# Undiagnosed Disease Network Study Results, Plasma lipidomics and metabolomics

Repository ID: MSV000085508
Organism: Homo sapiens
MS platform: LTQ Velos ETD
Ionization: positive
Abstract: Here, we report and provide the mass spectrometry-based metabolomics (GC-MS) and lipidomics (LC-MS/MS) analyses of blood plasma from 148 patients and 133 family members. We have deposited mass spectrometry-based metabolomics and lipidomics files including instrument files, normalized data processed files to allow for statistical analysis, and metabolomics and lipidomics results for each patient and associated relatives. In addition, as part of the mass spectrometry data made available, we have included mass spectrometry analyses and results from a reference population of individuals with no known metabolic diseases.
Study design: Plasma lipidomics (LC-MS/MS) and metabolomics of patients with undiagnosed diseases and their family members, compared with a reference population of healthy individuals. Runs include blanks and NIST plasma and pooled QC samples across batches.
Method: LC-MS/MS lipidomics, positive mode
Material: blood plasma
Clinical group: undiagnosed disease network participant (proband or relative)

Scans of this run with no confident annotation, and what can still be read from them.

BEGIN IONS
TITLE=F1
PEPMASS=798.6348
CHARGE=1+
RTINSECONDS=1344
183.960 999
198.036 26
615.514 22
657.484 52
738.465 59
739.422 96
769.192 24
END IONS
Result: Ion formula probably C46H89NO7P+. This scan alone may not settle the call. Some main peaks are unassigned, so the spectrum may be mixed.

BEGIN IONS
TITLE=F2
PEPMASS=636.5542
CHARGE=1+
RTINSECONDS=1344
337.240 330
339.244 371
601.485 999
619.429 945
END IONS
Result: Ion formula probably C39H74NO5+. Some main peaks are unassigned, so the spectrum may be mixed.

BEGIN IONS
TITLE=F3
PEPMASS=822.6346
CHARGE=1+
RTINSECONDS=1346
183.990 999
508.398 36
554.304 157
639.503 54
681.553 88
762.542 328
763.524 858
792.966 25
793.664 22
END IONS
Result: Ion formula probably C48H89NO7P+. This scan alone may not settle the call. Some main peaks are unassigned, so the spectrum may be mixed.

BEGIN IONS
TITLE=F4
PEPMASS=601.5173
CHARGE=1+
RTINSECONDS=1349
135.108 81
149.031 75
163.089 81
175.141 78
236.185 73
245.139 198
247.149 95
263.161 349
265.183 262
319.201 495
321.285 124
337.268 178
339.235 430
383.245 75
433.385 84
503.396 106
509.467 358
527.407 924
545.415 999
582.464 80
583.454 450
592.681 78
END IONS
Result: Ion formula probably C39H69O4+. This scan alone may not settle the call. Some main peaks are unassigned, so the spectrum may be mixed.

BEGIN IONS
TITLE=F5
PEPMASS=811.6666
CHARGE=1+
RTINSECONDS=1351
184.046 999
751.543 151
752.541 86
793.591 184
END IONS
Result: Ion formula probably C47H92N2O6P+. This scan alone may not settle the call. Some main peaks are unassigned, so the spectrum may be mixed.

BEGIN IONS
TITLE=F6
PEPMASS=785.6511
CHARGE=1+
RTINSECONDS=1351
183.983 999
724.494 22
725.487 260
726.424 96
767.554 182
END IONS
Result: Ion formula probably C45H90N2O6P+. This scan alone may not settle the call. Some main peaks are unassigned, so the spectrum may be mixed.

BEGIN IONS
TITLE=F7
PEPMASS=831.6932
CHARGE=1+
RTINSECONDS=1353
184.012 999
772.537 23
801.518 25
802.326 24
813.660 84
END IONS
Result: Ion formula probably C47H96N2O7P+. This scan alone may not settle the call.

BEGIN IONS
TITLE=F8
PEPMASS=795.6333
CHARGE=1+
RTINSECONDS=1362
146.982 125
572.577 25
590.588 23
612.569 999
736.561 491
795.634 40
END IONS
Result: Ion C44H89N2NaO6P+, likely [M+Na]+ of C44H89N2O6P; structure open. Likely class: Sphingolipids. Estimated probability 0.77.
Fragment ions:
146.982 C2H5NaO4P+
736.561 C41H80NNaO6P+ loss of C3H9N
795.634 C44H89N2NaO6P+ precursor
